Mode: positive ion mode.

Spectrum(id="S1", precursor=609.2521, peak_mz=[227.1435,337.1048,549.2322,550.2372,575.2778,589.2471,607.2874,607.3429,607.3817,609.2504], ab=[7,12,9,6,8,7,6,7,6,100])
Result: Best ion formula, uncertain: C28H42NaO13+. A better scan would help confirm this. tR 3.7 min.

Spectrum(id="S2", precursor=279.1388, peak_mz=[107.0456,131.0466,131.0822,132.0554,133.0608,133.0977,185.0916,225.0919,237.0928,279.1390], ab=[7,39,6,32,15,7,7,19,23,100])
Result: Ion formula C19H19O2+; adduct and structure open. A better scan would help confirm this. tR 3.7 min.

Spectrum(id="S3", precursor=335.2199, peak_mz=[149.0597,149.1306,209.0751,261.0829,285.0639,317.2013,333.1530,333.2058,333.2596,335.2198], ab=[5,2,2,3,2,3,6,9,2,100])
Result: Best ion formula, uncertain: C20H31O4+. A better scan would help confirm this. tR 3.8 min.

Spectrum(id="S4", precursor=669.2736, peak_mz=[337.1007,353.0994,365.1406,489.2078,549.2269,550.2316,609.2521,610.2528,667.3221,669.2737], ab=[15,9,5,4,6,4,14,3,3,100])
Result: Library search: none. No confident formula. Neutral losses: C2H4O2 to 609.2521, C6H12O6 to 489.2078. tR 3.7 min.

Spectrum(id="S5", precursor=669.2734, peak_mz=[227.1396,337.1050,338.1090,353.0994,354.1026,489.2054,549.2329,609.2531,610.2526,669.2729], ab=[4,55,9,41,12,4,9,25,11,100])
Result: Best ion formula, uncertain: C30H46NaO15+. tR 3.7 min.
Assigned peaks: 669.2729: C30H46NaO15+ precursor; 489.2054: C24H34NaO9+

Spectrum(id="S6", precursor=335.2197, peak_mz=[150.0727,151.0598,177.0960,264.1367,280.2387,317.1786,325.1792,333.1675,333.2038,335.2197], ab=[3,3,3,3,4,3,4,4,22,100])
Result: Best ion formula, uncertain: C20H31O4+. A better scan would help confirm this. tR 3.8 min.

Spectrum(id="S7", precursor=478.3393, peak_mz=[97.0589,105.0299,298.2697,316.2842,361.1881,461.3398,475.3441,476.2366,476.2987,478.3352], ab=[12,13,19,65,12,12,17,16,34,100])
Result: Best ion formula, uncertain: C24H48NO8+. A better scan would help confirm this. tR 3.8 min.

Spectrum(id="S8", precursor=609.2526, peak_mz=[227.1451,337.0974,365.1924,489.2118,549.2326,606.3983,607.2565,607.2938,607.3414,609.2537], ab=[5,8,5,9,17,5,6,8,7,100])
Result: Best ion formula, uncertain: C28H42NaO13+. A better scan would help confirm this. tR 3.7 min.
Ranked candidates for C28H42O13 [M+Na]+: Taxumairol O, CC(=O)OC1CC2(O)C(O)C3C(O)(CO)C(O)CC(OC(C)=O)C3(C)C(OC(C)=O)C(OC(C)=O)C(=C1C)C2(C)C 10%; none of these 90%
Assigned peaks: 609.2537: C28H42NaO13+ precursor; 337.0974: C9H21O13+

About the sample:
Organism: Homo sapiens
Instrument: maXis
Run details: material: skin; clinical group: healthy
Data set: DrugMetabolism
